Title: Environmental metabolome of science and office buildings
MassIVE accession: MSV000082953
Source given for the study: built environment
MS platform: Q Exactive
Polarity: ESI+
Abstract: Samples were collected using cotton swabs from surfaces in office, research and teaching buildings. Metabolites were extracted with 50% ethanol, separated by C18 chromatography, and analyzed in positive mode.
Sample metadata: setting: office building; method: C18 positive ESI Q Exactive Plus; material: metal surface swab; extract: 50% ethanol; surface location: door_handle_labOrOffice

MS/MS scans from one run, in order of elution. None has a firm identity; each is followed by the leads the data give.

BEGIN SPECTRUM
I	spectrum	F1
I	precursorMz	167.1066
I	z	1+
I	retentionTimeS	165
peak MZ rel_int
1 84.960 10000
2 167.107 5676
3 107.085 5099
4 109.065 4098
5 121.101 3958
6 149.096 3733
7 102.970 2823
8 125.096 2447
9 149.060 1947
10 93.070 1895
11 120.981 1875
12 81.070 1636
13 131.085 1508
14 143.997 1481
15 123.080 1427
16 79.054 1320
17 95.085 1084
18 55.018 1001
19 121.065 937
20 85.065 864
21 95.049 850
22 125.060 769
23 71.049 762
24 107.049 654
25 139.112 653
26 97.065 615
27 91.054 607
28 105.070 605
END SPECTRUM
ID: Likely formula C10H14O2 ([M+H]+, ion C10H15O2+). Confidence 0.82.
Peaks: 167.107 precursor; 149.096 C10H13O+ (loss of H2O); 139.112 C9H15O+ (loss of CO); 131.085 C10H11+ (loss of 2 H2O); 125.096 C8H13O+ (loss of C2H2O); 125.060 C7H9O2+ (loss of C3H6); 123.080 C8H11O+ (loss of C2H4O); 121.101 C9H13+ (loss of CH2O2); 121.065 C8H9O+ (loss of C2H6O); 109.065 C7H9O+ (loss of C3H6O); 107.085 C8H11+ (loss of C2H4O2); 107.049 C7H7O+ (loss of C3H8O); 105.070 C8H9+ (loss of C2H6O2); 97.065 C6H9O+ (loss of C4H6O); 95.085 C7H11+ (loss of C3H4O2); 95.049 C6H7O+ (loss of C4H8O); 93.070 C7H9+ (loss of C3H6O2); 91.054 C7H7+ (loss of C3H8O2); 85.065 C5H9O+ (loss of C5H6O); 81.070 C6H9+ (loss of C4H6O2); 79.054 C6H7+ (loss of C4H8O2); 71.049 C4H7O+ (loss of C6H8O); 55.018 C3H3O+ (loss of C7H12O)

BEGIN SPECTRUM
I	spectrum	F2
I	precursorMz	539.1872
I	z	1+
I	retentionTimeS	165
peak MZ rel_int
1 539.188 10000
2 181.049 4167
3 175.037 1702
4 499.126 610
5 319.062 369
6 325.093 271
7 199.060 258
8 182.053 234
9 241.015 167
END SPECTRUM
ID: Ion formula probably C27H32NaO10+. Confidence 0.53.
Structure candidates for C27H32O10 [M+Na]+, most likely first: COc1cc(C(O)C(CO)Oc2ccc(C(O)C(CO)c3ccc(O)c(OC)c3)cc2OC)ccc1O 31%; not listed 69%
Peaks: 539.188 precursor; 319.062 C10H16NaO10+; 199.060 C9H11O5+; 181.049 C9H9O4+; 175.037 C8H8NaO3+

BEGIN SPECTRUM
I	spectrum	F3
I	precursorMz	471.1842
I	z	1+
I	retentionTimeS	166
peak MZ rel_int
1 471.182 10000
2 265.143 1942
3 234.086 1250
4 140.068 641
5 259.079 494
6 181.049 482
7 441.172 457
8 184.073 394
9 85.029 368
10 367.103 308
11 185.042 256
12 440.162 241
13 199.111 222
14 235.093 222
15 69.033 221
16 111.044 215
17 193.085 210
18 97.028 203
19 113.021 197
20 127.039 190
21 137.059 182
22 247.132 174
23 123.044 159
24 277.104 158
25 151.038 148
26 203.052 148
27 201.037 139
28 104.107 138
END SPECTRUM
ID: Likely formula C20H32O11 ([M+Na]+, ion C20H32NaO11+). This scan alone may not settle the call. Confidence 0.91.
Structure candidates for C20H32O11 [M+Na]+, most likely first: COc1cc(OC(CO)COC2OC(CO)C(O)C(O)C2O)c(OC)cc1CCCO 14%; COc1cc(CCCO)cc(OC)c1OC(CO)COC1OC(CO)C(O)C(O)C1O (in silico) 10%; not listed 76%
Peaks: 471.182 precursor; 441.172 C19H30NaO10+ (loss of CH2O); 277.104 C13H18NaO5+ (loss of C7H14O6); 265.143 C15H21O4+; 259.079 C9H16NaO7+; 247.132 C15H19O3+; 234.086 C11H15NaO4+•; 203.052 C6H12NaO6+; 201.037 C6H10NaO6+; 199.111 C14H15O+; 193.085 C11H13O3+; 185.042 C6H10NaO5+; 184.073 C9H12O4+•; 181.049 C9H9O4+; 151.038 C8H7O3+; 137.059 C8H9O2+; 127.039 C6H7O3+; 123.044 C7H7O2+; 113.021 C3H6NaO3+; 111.044 C6H7O2+; 97.028 C5H5O2+; 85.029 C4H5O2+; 69.033 C4H5O+

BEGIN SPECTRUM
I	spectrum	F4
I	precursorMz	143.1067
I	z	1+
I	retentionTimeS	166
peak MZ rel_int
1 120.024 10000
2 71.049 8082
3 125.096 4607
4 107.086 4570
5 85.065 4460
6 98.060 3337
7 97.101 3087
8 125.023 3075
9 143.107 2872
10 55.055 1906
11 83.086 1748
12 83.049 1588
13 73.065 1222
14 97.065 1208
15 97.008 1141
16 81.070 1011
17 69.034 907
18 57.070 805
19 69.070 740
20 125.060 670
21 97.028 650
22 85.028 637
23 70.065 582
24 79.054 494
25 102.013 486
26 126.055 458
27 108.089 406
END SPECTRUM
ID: The ion is C8H15O2+. Confidence 1.00.
Peaks: 143.107 precursor; 125.096 C8H13O+ (loss of H2O); 107.086 C8H11+ (loss of 2 H2O); 97.101 C7H13+ (loss of CH2O2); 97.065 C6H9O+ (loss of C2H6O); 85.065 C5H9O+ (loss of C3H6O); 85.028 C4H5O2+ (loss of C4H10); 83.086 C6H11+ (loss of C2H4O2); 83.049 C5H7O+ (loss of C3H8O); 81.070 C6H9+ (loss of C2H6O2); 79.054 C6H7+ (loss of C2H8O2); 73.065 C4H9O+ (loss of C4H6O); 71.049 C4H7O+ (loss of C4H8O); 69.070 C5H9+ (loss of C3H6O2); 69.034 C4H5O+ (loss of C4H10O); 57.070 C4H9+ (loss of C4H6O2); 55.055 C4H7+ (loss of C4H8O2)

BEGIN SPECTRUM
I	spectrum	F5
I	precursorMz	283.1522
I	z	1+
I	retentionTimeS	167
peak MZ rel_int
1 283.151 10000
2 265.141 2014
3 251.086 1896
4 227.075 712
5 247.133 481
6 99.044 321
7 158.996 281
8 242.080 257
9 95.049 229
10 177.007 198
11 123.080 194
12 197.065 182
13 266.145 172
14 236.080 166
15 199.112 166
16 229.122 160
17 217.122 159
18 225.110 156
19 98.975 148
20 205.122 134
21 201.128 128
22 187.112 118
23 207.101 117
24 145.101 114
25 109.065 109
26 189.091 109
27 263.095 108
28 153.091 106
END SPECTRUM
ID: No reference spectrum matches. Formula: undetermined. Losses from the precursor: H2O to 265.141. By mass alone: 145.101 C11H13+, 123.080 C8H11O+, 109.065 C7H9O+, 99.044 C5H7O2+, 95.049 C6H7O+.

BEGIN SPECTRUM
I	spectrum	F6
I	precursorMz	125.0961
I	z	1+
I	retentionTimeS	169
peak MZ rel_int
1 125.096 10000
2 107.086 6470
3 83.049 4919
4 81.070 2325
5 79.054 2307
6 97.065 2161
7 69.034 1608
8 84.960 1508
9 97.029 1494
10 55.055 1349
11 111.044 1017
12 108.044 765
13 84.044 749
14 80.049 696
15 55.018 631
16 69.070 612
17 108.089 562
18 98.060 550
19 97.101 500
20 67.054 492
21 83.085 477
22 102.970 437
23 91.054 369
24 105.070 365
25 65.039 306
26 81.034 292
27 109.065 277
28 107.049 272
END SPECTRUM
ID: Likely formula C8H12O ([M+H]+, ion C8H13O+). Confidence 0.76.
Structure candidates for C8H12O [M+H]+, most likely first: 2,4-dimethylcyclohex-2-en-1-one, CC1=CC(C)CCC1=O 3%; 3,4-dimethylcyclohex-2-en-1-one, CC1=CC(=O)CCC1C 3%; 1-(5-methylcyclopenten-1-yl)ethanone, CC(=O)C1=CCCC1C 3%; 2,3-Dimethyl-2-cyclohexen-1-one, CC1=C(C)C(=O)CCC1 3%; not listed 88%
Peaks: 125.096 precursor; 109.065 C7H9O+ (loss of CH4); 107.086 C8H11+ (loss of H2O); 97.101 C7H13+ (loss of CO); 97.065 C6H9O+ (loss of C2H4); 91.054 C7H7+ (loss of CH6O); 83.085 C6H11+ (loss of C2H2O); 83.049 C5H7O+ (loss of C3H6); 81.070 C6H9+ (loss of C2H4O); 81.034 C5H5O+ (loss of C3H8); 79.054 C6H7+ (loss of C2H6O); 69.070 C5H9+ (loss of C3H4O); 69.034 C4H5O+ (loss of C4H8); 67.054 C5H7+ (loss of C3H6O); 65.039 C5H5+ (loss of C3H8O); 55.055 C4H7+ (loss of C4H6O); 55.018 C3H3O+ (loss of C5H10)

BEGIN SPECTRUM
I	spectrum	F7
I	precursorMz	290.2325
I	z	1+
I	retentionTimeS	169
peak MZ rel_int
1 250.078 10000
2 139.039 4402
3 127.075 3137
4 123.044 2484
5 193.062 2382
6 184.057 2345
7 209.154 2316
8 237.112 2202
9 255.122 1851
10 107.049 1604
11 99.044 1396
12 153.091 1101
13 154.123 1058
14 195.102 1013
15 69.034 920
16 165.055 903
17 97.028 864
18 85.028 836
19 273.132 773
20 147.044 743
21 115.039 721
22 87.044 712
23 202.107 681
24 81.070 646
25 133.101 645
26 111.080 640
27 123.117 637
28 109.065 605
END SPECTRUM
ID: Ion formula probably C15H32NO4+. Some main peaks are unassigned, so the spectrum may be mixed.

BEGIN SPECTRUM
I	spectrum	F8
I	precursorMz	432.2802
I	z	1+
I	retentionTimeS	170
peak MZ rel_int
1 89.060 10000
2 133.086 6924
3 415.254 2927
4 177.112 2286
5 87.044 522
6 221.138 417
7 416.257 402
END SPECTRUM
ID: Likely Nonaethylene glycol, OCCOCCOCCOCCOCCOCCOCCOCCOCCO (C18H38O10, [M+NH4]+). Class: Organooxygen compounds. Confidence 0.88.
Structure candidates for C18H38O10 [M+NH4]+, most likely first: Nonaethylene glycol, OCCOCCOCCOCCOCCOCCOCCOCCOCCO 88%; not listed 12%
Peaks: 415.254 C18H39O10+ (loss of NH3); 221.138 C10H21O5+ (piece *CCOCCOCCOCCOCCO); 177.112 C8H17O4+ (piece *CCOCCOCCOCCO); 133.086 C6H13O3+ (piece *CCOCCOCCO); 89.060 C4H9O2+ (piece *CCOCCO); 87.044 C4H7O2+

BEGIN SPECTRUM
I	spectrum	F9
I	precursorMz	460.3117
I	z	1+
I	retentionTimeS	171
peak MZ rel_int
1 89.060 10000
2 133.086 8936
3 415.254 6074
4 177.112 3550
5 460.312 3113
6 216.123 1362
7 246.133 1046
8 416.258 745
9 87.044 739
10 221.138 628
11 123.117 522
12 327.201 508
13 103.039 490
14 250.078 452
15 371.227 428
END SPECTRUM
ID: Tentatively PEG-10EO, CCOCCOCCOCCOCCOCCOCCOCCOCCOCCO (C20H42O10, [M+NH4]+). Class: Organooxygen compounds. Confidence 0.53.
Structure candidates for C20H42O10 [M+NH4]+, most likely first: PEG-10EO, CCOCCOCCOCCOCCOCCOCCOCCOCCOCCO 53%; not listed 47%
Peaks: 460.312 precursor; 415.254 C18H39O10+ (loss of C2H7N); 371.227 C16H35O9+ (loss of C4H11NO); 327.201 C14H31O8+ (loss of C6H15NO2); 246.133 C11H20NO5+; 221.138 C10H21O5+; 216.123 C10H18NO4+; 177.112 C8H17O4+; 133.086 C6H13O3+; 123.117 C9H15+; 103.039 C4H7O3+; 89.060 C4H9O2+; 87.044 C4H7O2+

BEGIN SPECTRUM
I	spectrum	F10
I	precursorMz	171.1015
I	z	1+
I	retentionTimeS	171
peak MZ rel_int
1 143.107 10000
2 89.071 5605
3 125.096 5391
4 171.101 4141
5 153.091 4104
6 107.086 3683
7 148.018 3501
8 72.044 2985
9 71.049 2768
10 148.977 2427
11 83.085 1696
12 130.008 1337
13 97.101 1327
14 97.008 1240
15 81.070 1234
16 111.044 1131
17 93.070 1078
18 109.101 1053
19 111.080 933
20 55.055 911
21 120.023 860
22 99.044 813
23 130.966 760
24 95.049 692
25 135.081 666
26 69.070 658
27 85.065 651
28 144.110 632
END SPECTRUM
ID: Likely formula C9H14O3 ([M+H]+, ion C9H15O3+). Confidence 0.87.
Peaks: 171.101 precursor; 153.091 C9H13O2+ (loss of H2O); 143.107 C8H15O2+ (loss of CO); 135.081 C9H11O+ (loss of 2 H2O); 125.096 C8H13O+ (loss of CH2O2); 111.080 C7H11O+ (loss of C2H4O2); 111.044 C6H7O2+ (loss of C3H8O); 109.101 C8H13+ (loss of CH2O3); 107.086 C8H11+ (loss of CH2O2 + H2O); 99.044 C5H7O2+ (loss of C4H8O); 97.101 C7H13+ (loss of C2H2O3); 95.049 C6H7O+ (loss of C3H8O2); 93.070 C7H9+ (loss of C2H6O3); 85.065 C5H9O+ (loss of C4H6O2); 83.085 C6H11+ (loss of C3H4O3); 81.070 C6H9+ (loss of C3H6O3); 71.049 C4H7O+ (loss of C5H8O2); 69.070 C5H9+ (loss of C4H6O3); 55.055 C4H7+ (loss of C5H8O3)

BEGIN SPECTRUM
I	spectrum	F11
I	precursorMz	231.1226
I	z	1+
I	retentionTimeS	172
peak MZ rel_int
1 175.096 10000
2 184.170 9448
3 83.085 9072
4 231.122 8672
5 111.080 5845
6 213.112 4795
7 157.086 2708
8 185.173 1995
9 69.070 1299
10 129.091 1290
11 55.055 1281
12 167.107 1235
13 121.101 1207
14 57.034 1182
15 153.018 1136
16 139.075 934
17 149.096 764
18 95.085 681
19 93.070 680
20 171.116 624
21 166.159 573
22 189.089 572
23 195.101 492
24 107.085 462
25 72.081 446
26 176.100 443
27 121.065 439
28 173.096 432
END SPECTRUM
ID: Likely formula C11H18O5 ([M+H]+, ion C11H19O5+). Confidence 0.81.
Structure candidates for C11H18O5 [M+H]+, most likely first: 8-(oxiran-2-ylmethoxy)-8-oxooctanoic acid, O=C(O)CCCCCCC(=O)OCC1CO1 23%; not listed 77%
Peaks: 231.122 precursor; 213.112 C11H17O4+ (loss of H2O); 195.101 C11H15O3+ (loss of 2 H2O); 175.096 C8H15O4+ (loss of C3H4O); 167.107 C10H15O2+ (loss of CH2O2 + H2O); 157.086 C8H13O3+ (loss of C3H6O2); 149.096 C10H13O+ (loss of CH6O4); 139.075 C8H11O2+ (loss of C3H8O3); 129.091 C7H13O2+ (loss of C4H6O3); 121.101 C9H13+ (loss of C2H6O5); 121.065 C8H9O+ (loss of C3H10O4); 111.080 C7H11O+ (loss of C4H8O4); 107.085 C8H11+ (loss of C3H8O5); 95.085 C7H11+ (loss of C4H8O5); 93.070 C7H9+ (loss of C4H10O5); 83.085 C6H11+ (loss of C5H8O5); 69.070 C5H9+ (loss of C6H10O5); 57.034 C3H5O+ (loss of C8H14O4); 55.055 C4H7+ (loss of C7H12O5)

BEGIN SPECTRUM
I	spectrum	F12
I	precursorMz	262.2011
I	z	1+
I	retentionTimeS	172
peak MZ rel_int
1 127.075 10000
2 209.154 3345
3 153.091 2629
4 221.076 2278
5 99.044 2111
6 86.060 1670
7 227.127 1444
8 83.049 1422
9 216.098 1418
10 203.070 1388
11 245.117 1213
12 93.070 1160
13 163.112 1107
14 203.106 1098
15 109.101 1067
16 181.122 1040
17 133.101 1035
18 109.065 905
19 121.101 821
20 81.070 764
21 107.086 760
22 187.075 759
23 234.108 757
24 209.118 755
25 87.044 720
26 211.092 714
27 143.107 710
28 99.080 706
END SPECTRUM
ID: Ion formula probably C13H28NO4+. Confidence 0.67.
Peaks: 209.154 C13H21O2+ (loss of 2 H2O + NH3); 181.122 C11H17O2+ (loss of C2H11NO2); 163.112 C11H15O+ (loss of C2H13NO3); 143.107 C8H15O2+ (loss of C5H13NO2); 133.101 C10H13+ (loss of C3H15NO4); 127.075 C7H11O2+ (loss of C6H17NO2); 121.101 C9H13+ (loss of C4H15NO4); 109.101 C8H13+ (loss of C5H15NO4); 109.065 C7H9O+ (loss of C6H19NO3); 107.086 C8H11+ (loss of C5H17NO4); 99.080 C6H11O+ (loss of C7H17NO3); 99.044 C5H7O2+ (loss of C8H21NO2); 93.070 C7H9+ (loss of C6H19NO4); 87.044 C4H7O2+ (loss of C9H21NO2); 83.049 C5H7O+ (loss of C8H21NO3); 81.070 C6H9+ (loss of C7H19NO4)

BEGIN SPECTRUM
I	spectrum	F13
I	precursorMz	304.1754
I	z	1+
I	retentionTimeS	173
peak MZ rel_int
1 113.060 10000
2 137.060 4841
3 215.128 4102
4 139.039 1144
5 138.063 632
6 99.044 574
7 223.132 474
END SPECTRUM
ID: Tentatively C=C(C)C(=O)OCCOCCOCCOC(=O)C(=C)C (C14H22O6, [M+NH4]+). Confidence 0.62.
Structure candidates for C14H22O6 [M+NH4]+, most likely first: C=C(C)C(=O)OCCOCCOCCOC(=O)C(=C)C 62%; 9,10-dihydro-(6R,11R,12R,14R)-colletodiol, CC1CC(O)C(O)CCC(=O)OC(C)CC=CC(=O)O1 3%; 8-[2-(2-methylprop-2-enoyloxy)ethoxy]-8-oxooctanoic acid, C=C(C)C(=O)OCCOC(=O)CCCCCCC(=O)O 3%; not listed 32%
Peaks: 223.132 C13H19O3+ (loss of CH7NO3); 215.128 C11H19O4+ (loss of C3H7NO2); 139.039 C7H7O3+ (loss of C7H19NO3); 137.060 C8H9O2+ (loss of C6H17NO4); 113.060 C6H9O2+ (loss of C8H17NO4); 99.044 C5H7O2+

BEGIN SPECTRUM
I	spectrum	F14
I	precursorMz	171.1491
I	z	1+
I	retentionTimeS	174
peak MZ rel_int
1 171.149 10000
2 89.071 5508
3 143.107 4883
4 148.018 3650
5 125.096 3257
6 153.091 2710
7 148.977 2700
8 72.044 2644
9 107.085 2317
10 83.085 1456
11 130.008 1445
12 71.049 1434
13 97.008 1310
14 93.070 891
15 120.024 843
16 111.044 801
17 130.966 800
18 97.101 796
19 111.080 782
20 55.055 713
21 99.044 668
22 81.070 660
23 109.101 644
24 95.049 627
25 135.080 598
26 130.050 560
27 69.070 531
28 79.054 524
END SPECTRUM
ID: Likely formula C9H18N2O ([M+H]+, ion C9H19N2O+).

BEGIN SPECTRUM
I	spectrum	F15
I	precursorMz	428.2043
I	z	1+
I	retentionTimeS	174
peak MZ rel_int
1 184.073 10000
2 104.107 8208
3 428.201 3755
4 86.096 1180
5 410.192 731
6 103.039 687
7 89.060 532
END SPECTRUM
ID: Likely the lipid LPC 9:1;O2 (C17H34NO9P, [M+H]+). Confidence 0.77.
Peaks: 428.201 precursor; 410.192 C17H33NO8P+ (loss of H2O); 184.073 C5H15NO4P+; 104.107 C5H14NO+; 103.039 C4H7O3+; 89.060 C4H9O2+; 86.096 C5H12N+

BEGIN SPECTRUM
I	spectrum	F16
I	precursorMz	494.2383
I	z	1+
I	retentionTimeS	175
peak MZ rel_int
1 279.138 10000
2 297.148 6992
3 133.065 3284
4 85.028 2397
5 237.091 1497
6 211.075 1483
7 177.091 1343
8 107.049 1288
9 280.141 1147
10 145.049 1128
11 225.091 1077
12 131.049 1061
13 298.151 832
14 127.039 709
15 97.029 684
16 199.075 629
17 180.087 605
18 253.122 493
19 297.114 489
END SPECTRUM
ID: Likely formula C25H32O9 ([M+NH4]+, ion C25H36NO9+). Confidence 0.96.
Peaks: 297.148 C19H21O3+ (loss of C6H15NO6); 253.122 C17H17O2+; 237.091 C16H13O2+; 225.091 C15H13O2+; 211.075 C14H11O2+; 199.075 C13H11O2+; 180.087 C6H14NO5+; 177.091 C11H13O2+; 145.049 C6H9O4+; 133.065 C9H9O+; 131.049 C9H7O+; 127.039 C6H7O3+; 107.049 C7H7O+; 97.029 C5H5O2+; 85.028 C4H5O2+

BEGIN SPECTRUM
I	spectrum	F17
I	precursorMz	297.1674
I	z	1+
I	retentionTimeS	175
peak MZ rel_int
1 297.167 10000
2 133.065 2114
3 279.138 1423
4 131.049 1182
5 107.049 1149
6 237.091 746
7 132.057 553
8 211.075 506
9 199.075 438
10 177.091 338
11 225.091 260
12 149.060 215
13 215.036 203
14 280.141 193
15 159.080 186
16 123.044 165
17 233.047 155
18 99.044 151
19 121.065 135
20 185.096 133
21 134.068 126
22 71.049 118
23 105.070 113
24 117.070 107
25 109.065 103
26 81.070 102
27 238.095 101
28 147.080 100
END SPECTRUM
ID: Likely formula C14H26O5 ([M+Na]+, ion C14H26NaO5+). This scan alone may not settle the call. Confidence 0.76.
Peaks: 297.167 precursor; 177.091 C11H13O2+ (loss of C3H13NaO3); 159.080 C11H11O+ (loss of C3H15NaO4); 149.060 C9H9O2+ (loss of C5H17NaO3); 147.080 C10H11O+ (loss of C4H15NaO4); 133.065 C9H9O+ (loss of C5H17NaO4); 132.057 C9H8O+•; 131.049 C9H7O+ (loss of C5H19NaO4); 123.044 C7H7O2+ (loss of C7H19NaO3); 121.065 C8H9O+ (loss of C6H17NaO4); 117.070 C9H9+ (loss of C5H17NaO5); 109.065 C7H9O+ (loss of C7H17NaO4); 107.049 C7H7O+ (loss of C7H19NaO4); 105.070 C8H9+ (loss of C6H17NaO5); 99.044 C5H7O2+ (loss of C9H19NaO3); 81.070 C6H9+; 71.049 C4H7O+

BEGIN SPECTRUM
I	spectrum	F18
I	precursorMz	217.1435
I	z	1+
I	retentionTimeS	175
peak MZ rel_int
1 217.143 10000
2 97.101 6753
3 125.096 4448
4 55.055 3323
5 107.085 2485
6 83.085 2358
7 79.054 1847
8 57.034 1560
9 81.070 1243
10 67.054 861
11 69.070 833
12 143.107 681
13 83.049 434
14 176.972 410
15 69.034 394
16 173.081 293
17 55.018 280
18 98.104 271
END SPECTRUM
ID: A weak lead: MG 8:0;O, C11H22O5, [M+H-H2O]+. Confidence 0.78.
Peaks: 217.143 precursor; 173.081 C8H13O4+ (loss of C3H8); 143.107 C8H15O2+ (loss of C3H6O2); 125.096 C8H13O+ (loss of C3H8O3); 107.085 C8H11+ (loss of C3H10O4); 97.101 C7H13+ (loss of C4H8O4); 83.085 C6H11+ (loss of C5H10O4); 83.049 C5H7O+ (loss of C6H14O3); 81.070 C6H9+ (loss of C5H12O4); 79.054 C6H7+ (loss of C5H14O4); 69.070 C5H9+ (loss of C6H12O4); 69.034 C4H5O+ (loss of C7H16O3); 67.054 C5H7+ (loss of C6H14O4); 57.034 C3H5O+ (loss of C8H16O3); 55.055 C4H7+ (loss of C7H14O4); 55.018 C3H3O+ (loss of C8H18O3)

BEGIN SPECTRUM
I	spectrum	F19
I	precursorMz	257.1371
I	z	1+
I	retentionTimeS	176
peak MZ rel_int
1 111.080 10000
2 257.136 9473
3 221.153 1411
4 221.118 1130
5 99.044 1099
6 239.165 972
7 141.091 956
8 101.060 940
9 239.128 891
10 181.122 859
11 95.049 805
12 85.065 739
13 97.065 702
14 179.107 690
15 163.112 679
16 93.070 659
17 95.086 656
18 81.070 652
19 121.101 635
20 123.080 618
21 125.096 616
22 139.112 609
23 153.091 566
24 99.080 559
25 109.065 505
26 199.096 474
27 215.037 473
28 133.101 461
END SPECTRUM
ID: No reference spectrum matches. Formula: undetermined. Losses from the precursor: C6H10O4 to 111.080. By mass alone: 163.112 C11H15O+, 141.091 C8H13O2+, 139.112 C9H15O+, 125.096 C8H13O+, 123.080 C8H11O+, 121.101 C9H13+, 111.080 C7H11O+, 109.065 C7H9O+, 101.060 C5H9O2+, 99.080 C6H11O+, 99.044 C5H7O2+, 97.065 C6H9O+, 95.086 C7H11+, 95.049 C6H7O+, 93.070 C7H9+, 85.065 C5H9O+, 81.070 C6H9+.
